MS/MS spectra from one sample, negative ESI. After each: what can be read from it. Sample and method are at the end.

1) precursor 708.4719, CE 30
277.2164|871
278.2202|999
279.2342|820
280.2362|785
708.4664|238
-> The ion is C40H68O8P-. What was isolated is the M+1 isotope of that ion. Observed at 9.0 min.

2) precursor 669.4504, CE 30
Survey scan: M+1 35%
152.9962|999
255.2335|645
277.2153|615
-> Likely formula C37H67O8P ([M-H]-, ion C37H66O8P-). Confidence 0.98. Observed at 9.9 min.
Peaks: 152.9962: C3H6O5P-; 255.2335: C16H31O2-

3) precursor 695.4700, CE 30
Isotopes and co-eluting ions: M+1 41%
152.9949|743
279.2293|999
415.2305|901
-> The ion is C39H68O8P-. A better scan would help confirm this. Observed at 9.3 min.

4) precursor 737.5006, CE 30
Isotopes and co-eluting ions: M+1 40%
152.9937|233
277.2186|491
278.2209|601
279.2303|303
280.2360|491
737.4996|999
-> Best ion formula, uncertain: C41H71NO8P-. What was isolated is the M+1 isotope of that ion. Observed at 9.1 min.

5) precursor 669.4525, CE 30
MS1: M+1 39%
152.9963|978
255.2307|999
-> The ion is C37H66O8P-. A better scan would help confirm this. Observed at 8.7 min.

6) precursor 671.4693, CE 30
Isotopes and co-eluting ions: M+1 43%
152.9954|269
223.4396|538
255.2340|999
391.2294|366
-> The ion is C37H68O8P-. Observed at 9.8 min.

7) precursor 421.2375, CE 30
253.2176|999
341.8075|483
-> Likely formula C20H39O7P ([M-H]-, ion C20H38O7P-). A better scan would help confirm this. Confidence 0.78. Observed at 9.9 min.
Structure candidates for C20H39O7P [M-H]-, most likely first: CCCCCCC=CCCCCCCCC(=O)OCC(O)COP(=O)(O)OC (in silico) (0.10); none of these (0.90)
Peaks: 253.2176: C16H29O2- loss of C4H9O5P

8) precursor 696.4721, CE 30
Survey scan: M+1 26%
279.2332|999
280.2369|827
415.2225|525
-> Best ion formula, uncertain: C39H68O8P-. What was isolated is the M+1 isotope of that ion. Observed at 9.8 min.

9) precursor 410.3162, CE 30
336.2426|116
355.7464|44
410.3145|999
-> Best ion formula, uncertain: C28H41O2-. What was isolated is the M+1 isotope of that ion. Observed at 9.2 min.

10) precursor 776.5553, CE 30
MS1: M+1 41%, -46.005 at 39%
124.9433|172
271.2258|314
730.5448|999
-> Best ion formula, uncertain: C41H78NO12-. Confidence 0.81. Observed at 9.8 min.
Peaks: 730.5448: C40H76NO10- loss of CH2O2

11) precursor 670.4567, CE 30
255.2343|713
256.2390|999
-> Best ion formula, uncertain: C37H66O8P-. What was isolated is the M+1 isotope of that ion. Observed at 9.1 min.

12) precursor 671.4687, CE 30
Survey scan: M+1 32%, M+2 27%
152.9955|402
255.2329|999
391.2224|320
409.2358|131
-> Likely formula C37H69O8P ([M-H]-, ion C37H68O8P-). Confidence 0.99. Observed at 9.3 min.
Peaks: 152.9955: C3H6O5P-; 255.2329: C16H31O2-; 409.2358: C19H38O7P-

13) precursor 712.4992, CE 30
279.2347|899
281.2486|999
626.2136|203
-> The ion is C40H72O8P-. What was isolated is the M+1 isotope of that ion. Observed at 10.0 min.

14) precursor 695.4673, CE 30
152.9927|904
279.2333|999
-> Likely formula C39H69O8P ([M-H]-, ion C39H68O8P-). A better scan would help confirm this. Confidence 0.92. Observed at 8.9 min.
Peaks: 279.2333: C18H31O2-

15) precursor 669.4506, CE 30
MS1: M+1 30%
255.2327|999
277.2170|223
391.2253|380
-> The ion is C37H66O8P-. Confidence 1.00. Observed at 9.4 min.
Peaks: 255.2327: C16H31O2-; 277.2170: C18H29O2-; 391.2253: C19H36O6P-

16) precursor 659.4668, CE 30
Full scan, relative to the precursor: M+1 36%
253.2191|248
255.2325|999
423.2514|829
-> Tentatively CCCCCCC=CCCCCCCCC(=O)OC(COC(=O)CCCCCCCCCCCCCCC)COP(=O)(O)OC or a related isomer (C36H69O8P, [M-H]-). Confidence 0.54. Observed at 9.2 min.
Structure candidates for C36H69O8P [M-H]-, most likely first: CCCCCCC=CCCCCCCCC(=O)OC(COC(=O)CCCCCCCCCCCCCCC)COP(=O)(O)OC (0.54); none of these (0.46)
Peaks: 255.2325: C16H31O2-; 423.2514: C20H40O7P-

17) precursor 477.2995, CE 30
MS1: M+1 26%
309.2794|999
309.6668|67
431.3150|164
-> Best ion formula, uncertain: C29H42NaO4-. Another ion of the same compound would help confirm this. Confidence 0.79. Observed at 9.0 min.
Peaks: 309.2794: C20H37O2- loss of C9H5NaO2

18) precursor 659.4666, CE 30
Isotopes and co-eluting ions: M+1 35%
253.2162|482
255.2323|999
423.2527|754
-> Tentatively CCCCCCC=CCCCCCCCC(=O)OC(COC(=O)CCCCCCCCCCCCCCC)COP(=O)(O)OC or a related isomer (C36H69O8P, [M-H]-). Likely class: Glycerophospholipids. Confidence 0.54. Observed at 9.5 min.
Structure candidates for C36H69O8P [M-H]-, most likely first: CCCCCCC=CCCCCCCCC(=O)OC(COC(=O)CCCCCCCCCCCCCCC)COP(=O)(O)OC (0.54); none of these (0.46)
Peaks: 253.2162: C16H29O2-; 255.2323: C16H31O2-; 423.2527: C20H40O7P-

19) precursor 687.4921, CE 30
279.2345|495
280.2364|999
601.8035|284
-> Best ion formula, uncertain: C38H70O8P-. What was isolated is the M+2 isotope of that ion. Observed at 8.6 min.

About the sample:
Organism: Ipomoea batatas
Mass spectrometer: Shimadzu LCMS-9030
Material: leaves
Method: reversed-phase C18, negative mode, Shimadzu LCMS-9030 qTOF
Extract: 80% methanol
Strain: Atacama
Run details: number: 4; sample source: leaves Biological Replication
Data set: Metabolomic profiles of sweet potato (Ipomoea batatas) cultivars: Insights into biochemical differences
